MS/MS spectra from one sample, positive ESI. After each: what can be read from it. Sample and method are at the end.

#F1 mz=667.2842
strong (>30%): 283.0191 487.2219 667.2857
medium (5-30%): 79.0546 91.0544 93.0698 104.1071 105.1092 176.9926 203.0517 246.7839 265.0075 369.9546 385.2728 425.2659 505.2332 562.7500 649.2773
Tentatively the lipid LPI 22:6 (C31H49O12P, [M+Na]+). Another ion of the same compound would help confirm this. (p = 0.62). It comes off at 10.0 min.
Peaks:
79.0546 C6H7+
91.0544 C7H7+
93.0698 C7H9+
176.9926 C3H7NaO5P+
203.0517 C6H12NaO6+
265.0075 C6H11NaO8P+
283.0191 C6H13NaO9P+
487.2219 C25H37NaO6P+
505.2332 C25H39NaO7P+
649.2773 C31H47NaO11P+
667.2857 C31H49NaO12P+ precursor

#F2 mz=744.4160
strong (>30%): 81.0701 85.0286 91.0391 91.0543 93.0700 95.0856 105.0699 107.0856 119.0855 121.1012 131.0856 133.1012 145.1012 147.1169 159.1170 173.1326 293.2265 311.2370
Tentative composition C37H62NO14+. It comes off at 9.9 min.
Peaks:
81.0701 C6H9+
85.0286 C4H5O2+
91.0391 C3H7O3+
91.0543 C7H7+
93.0700 C7H9+
95.0856 C7H11+
105.0699 C8H9+
107.0856 C8H11+
119.0855 C9H11+
121.1012 C9H13+
131.0856 C10H11+
133.1012 C10H13+
145.1012 C11H13+
147.1169 C11H15+
159.1170 C12H15+
173.1326 C13H17+
293.2265 C22H29+
311.2370 C22H31O+

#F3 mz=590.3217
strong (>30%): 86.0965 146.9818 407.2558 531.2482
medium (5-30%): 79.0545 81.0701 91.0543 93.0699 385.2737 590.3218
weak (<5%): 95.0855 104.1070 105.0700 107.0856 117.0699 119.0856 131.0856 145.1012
Tentatively the lipid LPC 22:6 (C30H50NO7P, [M+Na]+). (p = 0.60). It comes off at 10.0 min.
Peaks:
79.0545 C6H7+
81.0701 C6H9+
86.0965 C5H12N+
91.0543 C7H7+
93.0699 C7H9+
95.0855 C7H11+
105.0700 C8H9+
107.0856 C8H11+
119.0856 C9H11+
131.0856 C10H11+
146.9818 C2H5NaO4P+
385.2737 C25H37O3+
531.2482 C27H41NaO7P+
590.3218 C30H50NNaO7P+ precursor

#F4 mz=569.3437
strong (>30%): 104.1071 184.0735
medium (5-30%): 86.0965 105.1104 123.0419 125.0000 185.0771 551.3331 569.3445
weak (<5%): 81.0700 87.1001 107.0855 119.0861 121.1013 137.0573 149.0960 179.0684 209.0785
Probably LPC 22:6, C30H50NO7P, as [M+H]+. What was isolated is the M+1 isotope of that ion. (p = 0.75). It comes off at 10.1 min.

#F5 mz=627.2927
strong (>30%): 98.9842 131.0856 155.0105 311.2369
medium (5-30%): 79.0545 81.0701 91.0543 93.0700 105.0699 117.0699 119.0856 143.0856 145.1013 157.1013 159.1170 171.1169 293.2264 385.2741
Tentatively the lipid LPI 22:6 (C31H49O12P, [M+H-H2O]+). Another ion of the same compound would help confirm this. (p = 0.55). It comes off at 10.0 min.
Peaks:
79.0545 C6H7+
81.0701 C6H9+
91.0543 C7H7+
93.0700 C7H9+
98.9842 H4O4P+
105.0699 C8H9+
117.0699 C9H9+
119.0856 C9H11+
131.0856 C10H11+
143.0856 C11H11+
145.1013 C11H13+
155.0105 C3H8O5P+
157.1013 C12H13+
159.1170 C12H15+
171.1169 C13H15+
293.2264 C22H29+
311.2369 C22H31O+
385.2741 C25H37O3+

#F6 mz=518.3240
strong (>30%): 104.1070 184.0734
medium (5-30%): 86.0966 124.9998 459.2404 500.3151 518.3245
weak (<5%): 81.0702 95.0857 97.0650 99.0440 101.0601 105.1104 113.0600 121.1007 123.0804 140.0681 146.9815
C26H49NO7P+; most likely C26H48NO7P as [M+H]+. No structure assigned. Likely class: Glycerophospholipids. (p = 0.88). It comes off at 9.8 min.
Peaks:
86.0966 C5H12N+
104.1070 C5H14NO+
124.9998 C2H6O4P+
184.0734 C5H15NO4P+
500.3151 C26H47NO6P+
518.3245 C26H49NO7P+ precursor

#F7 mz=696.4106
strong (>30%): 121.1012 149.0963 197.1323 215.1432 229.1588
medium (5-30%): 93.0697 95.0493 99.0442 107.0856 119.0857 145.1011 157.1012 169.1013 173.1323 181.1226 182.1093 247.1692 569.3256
Ranked ion formulas (unconfirmed): C40H58NO9+ 0.62. Top candidate: [M+H]+ of C40H57NO9. Assuming C40H58NO9+: fragment formulas: 569.3256 C37H45O5+, 247.1692 C16H23O2+, 229.1588 C16H21O+, 215.1432 C15H19O+, 197.1323 C15H17+, 181.1226 C11H17O2+, 173.1323 C13H17+, 169.1013 C13H13+, 157.1012 C12H13+, 149.0963 C10H13O+, 145.1011 C11H13+, 121.1012 C9H13+, 119.0857 C9H11+, 107.0856 C8H11+, 99.0442 C5H7O2+, 95.0493 C6H7O+, 93.0697 C7H9+. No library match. It comes off at 10.2 min.

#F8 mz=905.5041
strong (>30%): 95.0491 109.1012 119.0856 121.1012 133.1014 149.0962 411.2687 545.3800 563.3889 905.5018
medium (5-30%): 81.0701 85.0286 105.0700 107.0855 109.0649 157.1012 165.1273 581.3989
Precursor loses C12H20O10 to 581.3989. By mass alone: 165.1273 C11H17O+, 157.1012 C12H13+, 149.0962 C10H13O+, 133.1014 C10H13+, 121.1012 C9H13+, 119.0856 C9H11+, 109.1012 C8H13+, 109.0649 C7H9O+, 107.0855 C8H11+, 105.0700 C8H9+, 95.0491 C6H7O+, 85.0286 C4H5O2+, 81.0701 C6H9+. No confident formula. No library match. It comes off at 9.8 min.

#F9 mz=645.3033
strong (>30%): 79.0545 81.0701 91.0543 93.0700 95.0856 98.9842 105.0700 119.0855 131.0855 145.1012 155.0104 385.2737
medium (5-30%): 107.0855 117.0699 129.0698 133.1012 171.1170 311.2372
Tentatively the lipid LPI 22:6 (C31H49O12P, [M+H]+). (p = 0.67). It comes off at 10.0 min.
Peaks:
79.0545 C6H7+
81.0701 C6H9+
91.0543 C7H7+
93.0700 C7H9+
95.0856 C7H11+
98.9842 H4O4P+
105.0700 C8H9+
107.0855 C8H11+
117.0699 C9H9+
119.0855 C9H11+
129.0698 C10H9+
131.0855 C10H11+
133.1012 C10H13+
145.1012 C11H13+
155.0104 C3H8O5P+
171.1170 C13H15+
311.2372 C22H31O+
385.2737 C25H37O3+

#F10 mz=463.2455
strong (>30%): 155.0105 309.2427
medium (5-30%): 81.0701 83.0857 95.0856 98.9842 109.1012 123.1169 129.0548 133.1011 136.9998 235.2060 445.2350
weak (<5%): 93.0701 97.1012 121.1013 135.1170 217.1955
Tentative composition C22H40O8P+. (p = 0.56). It comes off at 9.9 min.
Peaks:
81.0701 C6H9+
83.0857 C6H11+
93.0701 C7H9+
95.0856 C7H11+
97.1012 C7H13+
98.9842 H4O4P+
109.1012 C8H13+
121.1013 C9H13+
123.1169 C9H15+
129.0548 C6H9O3+
133.1011 C10H13+
135.1170 C10H15+
136.9998 C3H6O4P+
155.0105 C3H8O5P+
217.1955 C16H25+
235.2060 C16H27O+
309.2427 C19H33O3+
445.2350 C22H38O7P+

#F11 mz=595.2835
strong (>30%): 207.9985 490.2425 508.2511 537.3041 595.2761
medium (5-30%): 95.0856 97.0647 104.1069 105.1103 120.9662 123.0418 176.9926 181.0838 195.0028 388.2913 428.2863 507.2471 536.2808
By mass alone: 104.1069 C5H14NO+, 97.0647 C6H9O+, 95.0856 C7H11+. No confident formula. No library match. It comes off at 10.2 min.

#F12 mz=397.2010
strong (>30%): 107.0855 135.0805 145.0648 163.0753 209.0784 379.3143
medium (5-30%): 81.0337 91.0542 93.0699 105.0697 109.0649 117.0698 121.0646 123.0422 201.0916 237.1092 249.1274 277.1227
Tentative composition C24H29O5+. (p = 0.59). It comes off at 9.9 min.
Peaks:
81.0337 C5H5O+
91.0542 C7H7+
93.0699 C7H9+
105.0697 C8H9+
107.0855 C8H11+
109.0649 C7H9O+
117.0698 C9H9+
121.0646 C8H9O+
135.0805 C9H11O+
145.0648 C10H9O+
163.0753 C10H11O2+
201.0916 C13H13O2+
249.1274 C18H17O+
277.1227 C19H17O2+

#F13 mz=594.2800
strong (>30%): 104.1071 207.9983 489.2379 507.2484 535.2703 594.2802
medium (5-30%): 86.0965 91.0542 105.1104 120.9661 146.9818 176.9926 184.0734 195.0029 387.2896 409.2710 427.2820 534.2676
By mass alone: 104.1071 C5H14NO+, 91.0542 C7H7+, 86.0965 C5H12N+. Ranked ion formulas (unconfirmed): C28H46NNaO9P+ 0.16. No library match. It comes off at 10.1 min.

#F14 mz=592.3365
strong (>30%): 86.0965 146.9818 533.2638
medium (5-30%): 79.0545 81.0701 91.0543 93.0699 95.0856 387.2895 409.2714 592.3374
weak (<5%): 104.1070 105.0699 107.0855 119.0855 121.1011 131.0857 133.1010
Probably LPC 22:5, C30H52NO7P, as [M+Na]+. (p = 0.81). It comes off at 10.1 min.
Peaks:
79.0545 C6H7+
81.0701 C6H9+
86.0965 C5H12N+
91.0543 C7H7+
93.0699 C7H9+
95.0856 C7H11+
146.9818 C2H5NaO4P+
387.2895 C25H39O3+
533.2638 C27H43NaO7P+
592.3374 C30H52NNaO7P+ precursor

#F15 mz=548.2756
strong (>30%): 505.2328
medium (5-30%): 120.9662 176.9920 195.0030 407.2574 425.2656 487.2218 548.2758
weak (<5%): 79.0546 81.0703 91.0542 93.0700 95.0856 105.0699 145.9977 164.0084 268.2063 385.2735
Probably LPE 22:6, C27H44NO7P, as [M+Na]+. (p = 0.78). It comes off at 10.0 min.
Peaks:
91.0542 C7H7+
176.9920 C3H7NaO5P+
195.0030 C3H9NaO6P+
487.2218 C25H37NaO6P+
505.2328 C25H39NaO7P+
548.2758 C27H44NNaO7P+ precursor

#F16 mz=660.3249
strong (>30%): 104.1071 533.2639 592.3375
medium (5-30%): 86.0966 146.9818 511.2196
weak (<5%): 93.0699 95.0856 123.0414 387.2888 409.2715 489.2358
By mass alone: 104.1071 C5H14NO+, 86.0966 C5H12N+. Ranked ion formulas (unconfirmed): C26H57NNaO12P2+ 0.19. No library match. It comes off at 10.1 min.

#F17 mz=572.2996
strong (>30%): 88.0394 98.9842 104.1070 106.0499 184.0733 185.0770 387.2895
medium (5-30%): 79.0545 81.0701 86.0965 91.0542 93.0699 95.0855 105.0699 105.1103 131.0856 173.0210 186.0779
Tentatively the lipid LPS 22:5 (C28H46NO9P, [M+H]+). (p = 0.64). It comes off at 10.1 min.
Peaks:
79.0545 C6H7+
81.0701 C6H9+
86.0965 C5H12N+
88.0394 C3H6NO2+
91.0542 C7H7+
93.0699 C7H9+
95.0855 C7H11+
98.9842 H4O4P+
104.1070 C5H14NO+
105.0699 C8H9+
106.0499 C3H8NO3+
131.0856 C10H11+
173.0210 C3H10O6P+
184.0733 C5H15NO4P+
387.2895 C25H39O3+

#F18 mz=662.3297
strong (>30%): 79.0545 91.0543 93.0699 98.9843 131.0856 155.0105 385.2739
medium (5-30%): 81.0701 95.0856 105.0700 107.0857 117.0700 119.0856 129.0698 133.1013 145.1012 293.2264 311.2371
Probably LPI 22:6, C31H49O12P, as [M+NH4]+. (p = 0.71). It comes off at 10.0 min.
Peaks:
79.0545 C6H7+
81.0701 C6H9+
91.0543 C7H7+
93.0699 C7H9+
95.0856 C7H11+
98.9843 H4O4P+
105.0700 C8H9+
107.0857 C8H11+
117.0700 C9H9+
119.0856 C9H11+
129.0698 C10H9+
131.0856 C10H11+
133.1013 C10H13+
145.1012 C11H13+
155.0105 C3H8O5P+
293.2264 C22H29+
311.2371 C22H31O+
385.2739 C25H37O3+

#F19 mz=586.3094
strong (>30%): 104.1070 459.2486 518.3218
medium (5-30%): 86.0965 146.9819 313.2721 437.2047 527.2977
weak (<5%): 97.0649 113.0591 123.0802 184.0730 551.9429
By mass alone: 104.1070 C5H14NO+, 86.0965 C5H12N+. No confident formula. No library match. It comes off at 10.3 min.

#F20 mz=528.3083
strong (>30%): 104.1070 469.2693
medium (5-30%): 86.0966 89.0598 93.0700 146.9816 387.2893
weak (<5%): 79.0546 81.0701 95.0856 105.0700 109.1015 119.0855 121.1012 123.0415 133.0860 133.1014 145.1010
Precursor loses C2H8NO4P to 387.2893. By mass alone: 104.1070 C5H14NO+, 93.0700 C7H9+, 89.0598 C4H9O2+, 86.0966 C5H12N+. No confident formula. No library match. It comes off at 10.1 min.

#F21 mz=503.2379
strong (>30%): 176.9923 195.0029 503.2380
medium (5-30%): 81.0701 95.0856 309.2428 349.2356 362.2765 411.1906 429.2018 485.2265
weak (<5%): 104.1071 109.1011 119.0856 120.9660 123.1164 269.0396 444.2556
Probably LPG 16:2, C22H41O9P, as [M+Na]+. (p = 0.72). It comes off at 9.9 min.
Peaks:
81.0701 C6H9+
95.0856 C7H11+
109.1011 C8H13+
176.9923 C3H7NaO5P+
195.0029 C3H9NaO6P+
309.2428 C19H33O3+
349.2356 C19H34NaO4+
411.1906 C19H33NaO6P+
429.2018 C19H35NaO7P+
485.2265 C22H39NaO8P+
503.2380 C22H41NaO9P+ precursor

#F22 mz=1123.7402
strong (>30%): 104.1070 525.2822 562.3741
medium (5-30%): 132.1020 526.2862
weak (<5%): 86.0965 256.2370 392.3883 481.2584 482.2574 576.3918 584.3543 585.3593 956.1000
Tentative composition C64H103N2O14+. Another ion of the same compound would help confirm this. Some main peaks are unassigned, so the spectrum may be mixed. It comes off at 10.1 min.

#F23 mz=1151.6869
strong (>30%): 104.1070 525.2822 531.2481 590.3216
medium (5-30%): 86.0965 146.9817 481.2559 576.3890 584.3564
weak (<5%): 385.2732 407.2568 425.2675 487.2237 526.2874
By mass alone: 104.1070 C5H14NO+, 86.0965 C5H12N+. No confident formula. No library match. It comes off at 10.0 min.

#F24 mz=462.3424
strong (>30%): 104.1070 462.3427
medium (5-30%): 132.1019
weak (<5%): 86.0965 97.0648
[M+H]+ of C24H47NO7; a weak lead is LDGCC 14:0, CCCCCCCCCCCCCC(=O)OCC(O)COC(OCC[N+](C)(C)C)C(=O)[O-] or something close to it. (p = 0.63). It comes off at 9.9 min.
Peaks:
104.1070 C5H14NO+
132.1019 C6H14NO2+
462.3427 C24H48NO7+ precursor
Possible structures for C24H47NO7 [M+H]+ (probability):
63% LDGCC 14:0, CCCCCCCCCCCCCC(=O)OCC(O)COC(OCC[N+](C)(C)C)C(=O)[O-]
37% none of these

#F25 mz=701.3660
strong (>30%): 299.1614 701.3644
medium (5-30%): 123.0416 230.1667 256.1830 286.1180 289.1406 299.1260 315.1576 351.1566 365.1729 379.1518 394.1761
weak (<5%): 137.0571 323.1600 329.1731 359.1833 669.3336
Ranked ion formulas (unconfirmed): C41H48F3N4O3+ 0.41; C40H54NaO9+ 0.24. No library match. It comes off at 10.2 min.

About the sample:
Organism listed for the study: Coral
Acquired on: Q Exactive
Sample: material: whole coral
Title: Coral Organelles
